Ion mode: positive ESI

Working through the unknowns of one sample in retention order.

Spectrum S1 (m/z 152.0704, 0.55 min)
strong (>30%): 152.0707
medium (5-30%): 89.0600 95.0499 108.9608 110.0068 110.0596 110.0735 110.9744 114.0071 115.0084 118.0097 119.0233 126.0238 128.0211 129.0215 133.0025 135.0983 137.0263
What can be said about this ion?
Composition C8H10NO2+; not identified further.

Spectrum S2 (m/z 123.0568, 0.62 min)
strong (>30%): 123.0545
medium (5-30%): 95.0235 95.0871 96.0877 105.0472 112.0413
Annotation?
Precursor loses H2O to 105.0472. By mass alone: 95.0235 C4H3N2O+. Tentative formulas, best first: C5H12ClO+ 0.19. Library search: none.

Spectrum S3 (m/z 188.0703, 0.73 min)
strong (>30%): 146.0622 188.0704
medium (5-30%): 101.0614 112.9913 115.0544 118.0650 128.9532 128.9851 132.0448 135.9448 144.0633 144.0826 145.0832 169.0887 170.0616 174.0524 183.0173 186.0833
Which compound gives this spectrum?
Composition C11H10NO2+; not identified further.

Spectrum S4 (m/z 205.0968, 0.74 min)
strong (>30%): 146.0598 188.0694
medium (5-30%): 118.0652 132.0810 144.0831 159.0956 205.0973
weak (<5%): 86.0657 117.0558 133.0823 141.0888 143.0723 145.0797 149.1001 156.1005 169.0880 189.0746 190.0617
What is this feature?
Ion C11H13N2O2+, likely [M+H]+ of C11H12N2O2; structure open. This scan alone may not settle the call.
Peak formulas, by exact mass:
- m/z 118.0652 C8H8N+ loss of C3H5NO2
- m/z 132.0810 C9H10N+ loss of C2H3NO2
- m/z 146.0598 C9H8NO+ loss of C2H5NO
- m/z 188.0694 C11H10NO2+ loss of NH3
- m/z 205.0973 C11H13N2O2+ (precursor)
Ranked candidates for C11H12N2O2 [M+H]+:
- 2-(1H-indol-3-ylmethylamino)acetic acid, O=C(O)CNCc1c[nH]c2ccccc12, p=19%
- Tryptophan, NC(Cc1c[nH]c2ccccc12)C(=O)O, p=12%
- none of these, p=69%

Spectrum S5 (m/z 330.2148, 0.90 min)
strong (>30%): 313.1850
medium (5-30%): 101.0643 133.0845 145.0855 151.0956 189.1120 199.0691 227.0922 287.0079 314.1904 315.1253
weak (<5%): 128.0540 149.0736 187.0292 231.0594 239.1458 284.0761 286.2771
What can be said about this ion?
No formula scored well. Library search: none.

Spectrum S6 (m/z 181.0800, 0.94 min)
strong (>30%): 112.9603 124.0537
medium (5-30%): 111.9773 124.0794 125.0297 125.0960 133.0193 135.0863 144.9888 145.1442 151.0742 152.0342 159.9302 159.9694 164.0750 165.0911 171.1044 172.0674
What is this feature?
No formula scored well. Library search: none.

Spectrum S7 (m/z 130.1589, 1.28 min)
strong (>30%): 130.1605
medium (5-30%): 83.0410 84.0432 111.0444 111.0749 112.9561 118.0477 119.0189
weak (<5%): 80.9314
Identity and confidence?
Ion formula probably C8H20N+.

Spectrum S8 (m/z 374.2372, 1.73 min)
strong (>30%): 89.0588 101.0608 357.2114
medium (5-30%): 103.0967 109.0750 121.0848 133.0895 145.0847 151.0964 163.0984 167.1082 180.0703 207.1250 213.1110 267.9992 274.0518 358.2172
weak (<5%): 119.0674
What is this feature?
Ion C15H36NO9+, likely [M+NH4]+ of C15H32O9; structure open. This scan alone may not settle the call.
Peak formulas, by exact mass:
- m/z 89.0588 C4H9O2+
- m/z 151.0964 C6H15O4+
- m/z 357.2114 C15H33O9+ loss of NH3
Ranked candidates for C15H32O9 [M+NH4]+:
- OCCOCCOCCOCCOCC(O)COCCOCCO (in silico), p=5%
- 1,3-bis[2-[2-(2-hydroxyethoxy)ethoxy]ethoxy]propan-2-ol, OCCOCCOCCOCC(O)COCCOCCOCCO, p=4%
- OCCOCCOCCOCCOCCOCC(O)COCCO (in silico), p=3%
- none of these, p=88%
